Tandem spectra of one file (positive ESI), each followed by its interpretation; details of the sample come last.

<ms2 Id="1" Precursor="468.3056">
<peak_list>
<Peak moz="468.3083" i="100" ann="precursor"/>
<Peak moz="184.0728" i="27" ann="C5H15NO4P+"/>
<Peak moz="450.2942" i="9"/>
<Peak moz="283.1650" i="4" ann="C12H28O5P+"/>
<Peak moz="283.1876" i="4"/>
<Peak moz="184.0930" i="3"/>
<Peak moz="86.0975" i="3" ann="C5H12N+"/>
<Peak moz="104.1092" i="3"/>
<Peak moz="451.3685" i="2"/>
<Peak moz="409.2266" i="2"/>
</peak_list>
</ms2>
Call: Ion formula C22H47NO7P+; adduct and structure open. Likely class: Glycerophospholipids. A better scan would help confirm this. Confidence 0.93. Retention time: 1.0 min.

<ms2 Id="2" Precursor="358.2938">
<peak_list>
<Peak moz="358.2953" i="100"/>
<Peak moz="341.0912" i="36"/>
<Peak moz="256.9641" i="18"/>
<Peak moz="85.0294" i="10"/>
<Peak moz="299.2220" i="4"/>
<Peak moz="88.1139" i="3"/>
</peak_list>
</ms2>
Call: Ion formula C20H40NO4+; adduct and structure open. Retention time: 0.8 min.

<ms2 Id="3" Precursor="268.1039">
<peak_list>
<Peak moz="268.1047" i="100" ann="precursor"/>
<Peak moz="136.0617" i="92" ann="C5H6N5+"/>
<Peak moz="209.0824" i="14"/>
<Peak moz="207.9482" i="8"/>
<Peak moz="251.1857" i="8"/>
<Peak moz="195.1176" i="8"/>
<Peak moz="152.1049" i="8"/>
<Peak moz="207.9834" i="7"/>
<Peak moz="143.1555" i="6"/>
<Peak moz="119.0375" i="6"/>
</peak_list>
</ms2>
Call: Tentative composition C10H14N5O4+. Confidence 0.66. Retention time: 0.4 min.
Structure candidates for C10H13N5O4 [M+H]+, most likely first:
Adenosine, Nc1ncnc2c1ncn2C1OC(CO)C(O)C1O (0.28)
something else (0.72)

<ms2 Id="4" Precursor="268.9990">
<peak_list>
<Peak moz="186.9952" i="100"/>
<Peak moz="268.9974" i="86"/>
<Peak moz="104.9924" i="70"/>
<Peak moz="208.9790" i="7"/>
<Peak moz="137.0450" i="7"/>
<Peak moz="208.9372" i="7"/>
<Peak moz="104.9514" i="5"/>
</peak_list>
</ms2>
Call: Reads as salt cluster ion (C6H9O6Na4+). Confidence 0.97. Retention time: 0.4 min.

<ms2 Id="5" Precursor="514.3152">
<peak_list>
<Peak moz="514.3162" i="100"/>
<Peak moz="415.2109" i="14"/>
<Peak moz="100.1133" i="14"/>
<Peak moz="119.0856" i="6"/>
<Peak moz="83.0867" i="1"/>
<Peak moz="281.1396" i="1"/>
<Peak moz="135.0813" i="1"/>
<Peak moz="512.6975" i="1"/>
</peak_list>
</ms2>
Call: Low-mass fragments fit 135.0813 C9H11O+, 119.0856 C9H11+, 83.0867 C6H11+. No confident formula. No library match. Retention time: 0.6 min.

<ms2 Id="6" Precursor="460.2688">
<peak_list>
<Peak moz="460.2694" i="100" ann="precursor"/>
<Peak moz="415.2116" i="58" ann="C24H31O6+"/>
<Peak moz="119.0862" i="34" ann="C9H11+"/>
<Peak moz="135.0807" i="9" ann="C9H11O+"/>
<Peak moz="281.1390" i="6" ann="C15H21O5+"/>
</peak_list>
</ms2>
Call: Tentative composition C26H38NO6+. Confidence 0.59. Retention time: 0.7 min.

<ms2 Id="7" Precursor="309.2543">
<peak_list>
<Peak moz="309.2553" i="100" ann="precursor"/>
<Peak moz="236.1645" i="24" ann="C14H22NO2+"/>
<Peak moz="292.2039" i="19"/>
<Peak moz="123.1170" i="12" ann="C9H15+"/>
<Peak moz="170.1194" i="3"/>
<Peak moz="208.1689" i="2" ann="C13H22NO+"/>
<Peak moz="218.1281" i="2"/>
<Peak moz="81.0717" i="2"/>
<Peak moz="209.1263" i="1"/>
</peak_list>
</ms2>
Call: Tentative composition C18H33N2O2+. A better scan would help confirm this. Confidence 0.73. Retention time: 0.4 min.

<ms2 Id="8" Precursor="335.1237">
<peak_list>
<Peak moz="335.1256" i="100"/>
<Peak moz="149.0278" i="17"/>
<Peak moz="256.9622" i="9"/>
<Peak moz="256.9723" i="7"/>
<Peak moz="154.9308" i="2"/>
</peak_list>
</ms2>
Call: Tentative composition C19H20NaO4+. Another ion of the same compound would help confirm this. Retention time: 1.0 min.

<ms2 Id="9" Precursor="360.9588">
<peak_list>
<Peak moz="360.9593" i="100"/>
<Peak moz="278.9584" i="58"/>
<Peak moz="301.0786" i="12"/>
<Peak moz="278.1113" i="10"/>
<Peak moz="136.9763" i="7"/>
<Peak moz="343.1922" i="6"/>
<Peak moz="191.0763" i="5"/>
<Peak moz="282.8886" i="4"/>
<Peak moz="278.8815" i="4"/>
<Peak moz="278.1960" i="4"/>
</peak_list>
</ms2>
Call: Likely inorganic or metal-containing ion. A better scan would help confirm this. Confidence 0.64. Retention time: 0.4 min.

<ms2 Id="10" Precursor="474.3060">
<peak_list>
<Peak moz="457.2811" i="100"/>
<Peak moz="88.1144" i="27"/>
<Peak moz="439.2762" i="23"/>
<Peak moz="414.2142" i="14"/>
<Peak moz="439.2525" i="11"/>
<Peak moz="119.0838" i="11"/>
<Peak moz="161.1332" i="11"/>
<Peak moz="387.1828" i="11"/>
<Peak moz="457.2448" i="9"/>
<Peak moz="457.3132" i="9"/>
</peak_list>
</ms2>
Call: Losses from the precursor: NH3 to 457.2811. Low-mass fragments fit 161.1332 C12H17+. No confident formula. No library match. Retention time: 0.9 min.

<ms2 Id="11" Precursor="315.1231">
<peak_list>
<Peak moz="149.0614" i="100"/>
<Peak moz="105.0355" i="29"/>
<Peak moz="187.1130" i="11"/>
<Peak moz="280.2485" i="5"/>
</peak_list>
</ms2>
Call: Ion formula C18H19O5+; adduct and structure open. A better scan would help confirm this. Retention time: 0.6 min.

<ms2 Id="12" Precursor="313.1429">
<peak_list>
<Peak moz="149.0241" i="100" ann="C8H5O3+"/>
<Peak moz="91.0557" i="63"/>
<Peak moz="313.1459" i="53" ann="precursor"/>
<Peak moz="205.0850" i="27" ann="C12H13O3+"/>
</peak_list>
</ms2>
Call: [M+H]+ of C19H20O4; probably Benzyl butyl phthalate, CCCCOC(=O)c1ccccc1C(=O)OCc1ccccc1 or a near isomer. Confidence 0.81. Retention time: 1.0 min.
Structure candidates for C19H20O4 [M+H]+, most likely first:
Benzyl butyl phthalate, CCCCOC(=O)c1ccccc1C(=O)OCc1ccccc1 (0.45)
something else (0.55)

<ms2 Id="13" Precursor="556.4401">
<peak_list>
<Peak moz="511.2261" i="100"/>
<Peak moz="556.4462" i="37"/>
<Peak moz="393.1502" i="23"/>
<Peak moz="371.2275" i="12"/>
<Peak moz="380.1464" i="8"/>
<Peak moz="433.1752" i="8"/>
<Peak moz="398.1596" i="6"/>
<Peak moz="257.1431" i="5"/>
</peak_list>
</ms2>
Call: Tentative composition C28H62NO9+. Much of the strong signal is not assigned to this ion. Retention time: 1.0 min.

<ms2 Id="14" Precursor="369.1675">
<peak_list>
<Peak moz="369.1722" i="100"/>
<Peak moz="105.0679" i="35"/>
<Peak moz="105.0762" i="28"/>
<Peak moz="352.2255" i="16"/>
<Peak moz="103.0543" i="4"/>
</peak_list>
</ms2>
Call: Tentative composition C22H25O5+. Another ion of the same compound would help confirm this. Retention time: 0.5 min.

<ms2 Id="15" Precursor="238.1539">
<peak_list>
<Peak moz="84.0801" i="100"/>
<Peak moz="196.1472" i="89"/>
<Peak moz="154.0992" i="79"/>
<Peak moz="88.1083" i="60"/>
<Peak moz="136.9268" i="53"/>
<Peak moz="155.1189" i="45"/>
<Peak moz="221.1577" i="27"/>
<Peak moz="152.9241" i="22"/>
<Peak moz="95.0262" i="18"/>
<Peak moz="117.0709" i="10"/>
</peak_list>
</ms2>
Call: Low-mass fragments fit 155.1189 C8H15N2O+, 84.0801 C5H10N+. Formula candidates: C12H20N3O2+ (56% of fragment height). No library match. Retention time: 1.0 min.

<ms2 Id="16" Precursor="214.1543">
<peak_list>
<Peak moz="197.1280" i="100" ann="C10H17N2O2+"/>
<Peak moz="214.1533" i="82" ann="precursor"/>
<Peak moz="155.0837" i="31"/>
<Peak moz="113.0343" i="30" ann="C4H5N2O2+"/>
<Peak moz="127.0838" i="26"/>
<Peak moz="85.0408" i="11" ann="C3H5N2O+"/>
<Peak moz="127.0343" i="5"/>
</peak_list>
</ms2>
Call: Tentative composition C10H20N3O2+. Confidence 0.74. Retention time: 0.1 min.

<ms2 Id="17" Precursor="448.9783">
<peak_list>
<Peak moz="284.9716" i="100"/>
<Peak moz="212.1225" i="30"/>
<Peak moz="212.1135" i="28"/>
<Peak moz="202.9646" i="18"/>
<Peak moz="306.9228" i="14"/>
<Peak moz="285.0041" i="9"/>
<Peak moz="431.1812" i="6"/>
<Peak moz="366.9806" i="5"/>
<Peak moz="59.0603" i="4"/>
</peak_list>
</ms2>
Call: Likely inorganic or metal-containing ion. A better scan would help confirm this. Confidence 0.71. Retention time: 0.4 min.

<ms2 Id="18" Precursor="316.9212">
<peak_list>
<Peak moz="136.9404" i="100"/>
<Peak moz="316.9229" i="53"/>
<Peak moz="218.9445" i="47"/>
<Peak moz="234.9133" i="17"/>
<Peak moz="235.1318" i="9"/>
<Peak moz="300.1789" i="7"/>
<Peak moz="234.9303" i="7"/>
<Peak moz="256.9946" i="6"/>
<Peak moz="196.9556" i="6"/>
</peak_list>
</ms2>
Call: Reads as salt cluster ion (C4H9O8PNaK2+). Confidence 0.97. Retention time: 0.4 min.

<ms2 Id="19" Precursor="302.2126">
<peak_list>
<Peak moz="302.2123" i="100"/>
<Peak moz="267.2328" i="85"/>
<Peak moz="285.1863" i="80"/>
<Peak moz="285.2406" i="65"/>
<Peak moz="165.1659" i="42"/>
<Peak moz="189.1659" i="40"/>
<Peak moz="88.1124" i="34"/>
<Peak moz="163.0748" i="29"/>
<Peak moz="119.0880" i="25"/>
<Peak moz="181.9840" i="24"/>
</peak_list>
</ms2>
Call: Losses from the precursor: NH3 to 285.1863. Low-mass fragments fit 88.1124 C5H14N+. No confident formula. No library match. Retention time: 0.8 min.

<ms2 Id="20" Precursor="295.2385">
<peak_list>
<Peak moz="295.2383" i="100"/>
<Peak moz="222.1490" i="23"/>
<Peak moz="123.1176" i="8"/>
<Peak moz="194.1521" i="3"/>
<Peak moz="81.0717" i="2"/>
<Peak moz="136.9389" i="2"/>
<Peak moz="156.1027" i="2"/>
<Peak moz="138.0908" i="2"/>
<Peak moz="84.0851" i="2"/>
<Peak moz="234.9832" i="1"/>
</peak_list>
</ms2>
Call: Low-mass fragments fit 156.1027 C8H14NO2+, 123.1176 C9H15+. Formula candidates: C17H31N2O2+ (45% of fragment height). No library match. Retention time: 0.4 min.

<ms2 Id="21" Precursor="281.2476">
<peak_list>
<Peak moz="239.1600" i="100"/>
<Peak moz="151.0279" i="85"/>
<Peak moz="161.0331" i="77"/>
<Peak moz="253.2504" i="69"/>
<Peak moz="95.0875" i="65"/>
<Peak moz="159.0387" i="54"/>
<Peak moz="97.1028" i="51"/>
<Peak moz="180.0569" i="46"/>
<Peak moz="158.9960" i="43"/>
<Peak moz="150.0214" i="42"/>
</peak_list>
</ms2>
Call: No confident formula. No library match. Retention time: 0.9 min.

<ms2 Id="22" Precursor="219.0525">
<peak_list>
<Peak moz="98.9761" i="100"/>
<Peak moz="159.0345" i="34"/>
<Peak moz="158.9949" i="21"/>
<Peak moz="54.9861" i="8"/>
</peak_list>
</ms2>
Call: Likely metal adduct ion. Confidence 0.60. Retention time: 1.0 min.

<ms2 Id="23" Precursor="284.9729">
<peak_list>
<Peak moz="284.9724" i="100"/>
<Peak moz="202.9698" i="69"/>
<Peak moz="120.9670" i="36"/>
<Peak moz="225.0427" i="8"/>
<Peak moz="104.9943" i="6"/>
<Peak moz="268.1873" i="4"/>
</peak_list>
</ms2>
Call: Likely inorganic or metal-containing ion. Confidence 0.80. Retention time: 0.4 min.

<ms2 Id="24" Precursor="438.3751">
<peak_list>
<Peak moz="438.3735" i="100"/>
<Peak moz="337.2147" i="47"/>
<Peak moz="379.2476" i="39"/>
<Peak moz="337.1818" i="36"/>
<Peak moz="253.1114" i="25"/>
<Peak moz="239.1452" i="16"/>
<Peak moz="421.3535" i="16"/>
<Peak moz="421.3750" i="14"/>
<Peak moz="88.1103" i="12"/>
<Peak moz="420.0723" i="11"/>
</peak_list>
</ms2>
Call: Tentative composition C23H52NO6+. The call may need more than this one scan. Retention time: 0.9 min.

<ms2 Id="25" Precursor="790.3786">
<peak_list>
<Peak moz="387.1814" i="100" ann="C22H27O6+"/>
<Peak moz="404.2078" i="54" ann="C22H30NO6+"/>
<Peak moz="790.3759" i="26" ann="precursor"/>
<Peak moz="414.2166" i="18" ann="C28H30O3+•"/>
<Peak moz="415.2195" i="18"/>
<Peak moz="267.1229" i="8" ann="C14H19O5+"/>
<Peak moz="105.0704" i="6" ann="C8H9+"/>
</peak_list>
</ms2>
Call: Tentative composition C44H56NO12+. Another ion of the same compound would help confirm this. Confidence 0.73. Retention time: 0.5 min.

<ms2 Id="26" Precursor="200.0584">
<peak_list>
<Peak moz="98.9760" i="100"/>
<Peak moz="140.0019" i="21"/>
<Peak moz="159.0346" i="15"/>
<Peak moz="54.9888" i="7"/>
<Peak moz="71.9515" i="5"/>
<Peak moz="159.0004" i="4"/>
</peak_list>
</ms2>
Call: Reads as calcium adduct ion (CaC7H14NO3+). Confidence 0.58. Retention time: 0.9 min.

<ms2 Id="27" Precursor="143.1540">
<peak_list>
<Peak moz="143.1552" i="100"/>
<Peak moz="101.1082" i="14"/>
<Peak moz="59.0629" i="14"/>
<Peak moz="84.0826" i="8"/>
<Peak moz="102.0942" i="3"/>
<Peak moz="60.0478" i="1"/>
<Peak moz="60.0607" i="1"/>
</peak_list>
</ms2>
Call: Ion C8H19N2+, likely [M+H]+ of C8H18N2; structure open. Retention time: 0.9 min.

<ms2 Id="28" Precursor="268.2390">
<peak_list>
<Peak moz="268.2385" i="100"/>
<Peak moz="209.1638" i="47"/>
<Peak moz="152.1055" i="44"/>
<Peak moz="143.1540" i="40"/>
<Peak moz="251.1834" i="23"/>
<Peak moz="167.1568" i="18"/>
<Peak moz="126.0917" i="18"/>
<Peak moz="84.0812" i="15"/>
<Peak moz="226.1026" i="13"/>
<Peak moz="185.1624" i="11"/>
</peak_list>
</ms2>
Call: Low-mass fragments fit 143.1540 C8H19N2+, 84.0812 C5H10N+. No confident formula. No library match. Retention time: 0.1 min.

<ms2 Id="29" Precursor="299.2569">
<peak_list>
<Peak moz="281.2475" i="100" ann="C18H33O2+"/>
<Peak moz="299.2585" i="22" ann="precursor"/>
<Peak moz="130.9401" i="20"/>
<Peak moz="263.2336" i="13"/>
<Peak moz="187.0000" i="13"/>
<Peak moz="135.1180" i="11" ann="C10H15+"/>
<Peak moz="245.2134" i="9"/>
<Peak moz="243.0685" i="8"/>
<Peak moz="253.2474" i="5"/>
<Peak moz="69.0697" i="5" ann="C5H9+"/>
</peak_list>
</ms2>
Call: Ion C18H35O3+, likely [M+H]+ of C18H34O3; structure open. A better scan would help confirm this. Confidence 0.88. Retention time: 0.9 min.
Structure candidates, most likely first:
FA 18:1+1O, CCCCCCCCC1OC1CCCCCCCC(=O)O as [M+H]+ (0.31)
10-Oxooctadecanoic acid, CCCCCCCCC(=O)CCCCCCCCC(=O)O as [M+H]+ (0.05)
9-Oxooctadecanoic acid, CCCCCCCCCC(=O)CCCCCCCC(=O)O as [M+H]+ (0.03)
9,10-Dihydroxystearic acid, CCCCCCCCC(O)C(O)CCCCCCCC(=O)O as [M+H-H2O]+ (0.03)
something else (0.58)

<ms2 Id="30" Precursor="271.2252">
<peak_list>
<Peak moz="253.2176" i="100" ann="C16H29O2+"/>
<Peak moz="271.2268" i="29" ann="precursor"/>
<Peak moz="217.1949" i="13" ann="C16H25+"/>
<Peak moz="235.2018" i="9"/>
<Peak moz="207.2156" i="9"/>
<Peak moz="95.0856" i="8" ann="C7H11+"/>
<Peak moz="83.0877" i="7"/>
<Peak moz="135.1170" i="7" ann="C10H15+"/>
<Peak moz="225.2155" i="7"/>
<Peak moz="161.1340" i="7"/>
</peak_list>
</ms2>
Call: Ion C16H31O3+, likely [M+H]+ of C16H30O3; structure open. A better scan would help confirm this. Confidence 0.89. Retention time: 0.7 min.
Structure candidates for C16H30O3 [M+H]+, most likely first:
8-Oxohexadecanoic acid, CCCCCCCCC(=O)CCCCCCC(=O)O (0.08)
4-keto palmitic acid, CCCCCCCCCCCCC(=O)CCC(=O)O (0.05)
9-Oxohexadecanoic acid, CCCCCCCC(=O)CCCCCCCC(=O)O (0.03)
something else (0.84)

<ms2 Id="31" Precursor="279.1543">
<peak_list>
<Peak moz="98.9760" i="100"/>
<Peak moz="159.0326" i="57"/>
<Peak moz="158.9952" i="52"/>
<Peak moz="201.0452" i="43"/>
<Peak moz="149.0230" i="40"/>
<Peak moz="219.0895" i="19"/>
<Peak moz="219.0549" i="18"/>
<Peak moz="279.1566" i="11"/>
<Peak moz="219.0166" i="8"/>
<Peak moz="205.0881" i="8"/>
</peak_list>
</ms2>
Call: Reads as calcium adduct ion (CaC10H27N2O4+). Confidence 0.73. Retention time: 0.9 min.

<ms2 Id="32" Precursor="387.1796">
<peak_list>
<Peak moz="387.1806" i="100" ann="precursor"/>
<Peak moz="105.0709" i="82" ann="C8H9+"/>
<Peak moz="121.0653" i="14" ann="C8H9O+"/>
<Peak moz="267.1239" i="7" ann="C14H19O5+"/>
<Peak moz="281.0990" i="6"/>
<Peak moz="369.1711" i="4" ann="C22H25O5+"/>
</peak_list>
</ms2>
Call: Ion C22H27O6+, likely [M+H]+ of C22H26O6; structure open. Confidence 0.89. Retention time: 0.6 min.
Structure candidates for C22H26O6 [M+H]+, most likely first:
Cc1ccc(C2OC3COC(c4ccc(C)cc4)OC3C(C(O)CO)O2)cc1 (0.51)
Cc1ccc(C2OCC(C3OC(c4ccc(C)cc4)OC3C(O)CO)O2)cc1 (0.05)
Cc1ccc(C2OCC(C(O)C(O)C3COC(c4ccc(C)cc4)O3)O2)cc1 (0.04)
something else (0.40)

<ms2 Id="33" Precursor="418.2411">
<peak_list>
<Peak moz="401.2153" i="100" ann="C20H33O8+"/>
<Peak moz="418.2419" i="91" ann="precursor"/>
<Peak moz="201.1099" i="36"/>
<Peak moz="129.0551" i="18" ann="C6H9O3+"/>
<Peak moz="329.1607" i="12" ann="C16H25O7+"/>
<Peak moz="111.0446" i="8" ann="C6H7O2+"/>
<Peak moz="183.1019" i="8" ann="C10H15O3+"/>
<Peak moz="311.1494" i="5"/>
<Peak moz="383.2332" i="5"/>
</peak_list>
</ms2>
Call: [M+NH4]+ of C20H32O8; best candidate, uncertain: (AA-BD)2 cylic, O=C1CCCCC(=O)OCCCCOC(=O)CCCCC(=O)OCCCCO1. Confidence 0.68. Retention time: 0.5 min.
Structure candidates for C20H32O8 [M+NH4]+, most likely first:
(AA-BD)2 cylic, O=C1CCCCC(=O)OCCCCOC(=O)CCCCC(=O)OCCCCO1 (0.68)
something else (0.32)

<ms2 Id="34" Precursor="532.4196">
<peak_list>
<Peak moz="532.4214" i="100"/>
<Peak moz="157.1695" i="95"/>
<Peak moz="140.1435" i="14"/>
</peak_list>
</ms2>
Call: Low-mass fragments fit 157.1695 C9H21N2+, 140.1435 C9H18N+. No confident formula. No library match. Retention time: 0.5 min.

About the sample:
Run type: pooled QC
Title: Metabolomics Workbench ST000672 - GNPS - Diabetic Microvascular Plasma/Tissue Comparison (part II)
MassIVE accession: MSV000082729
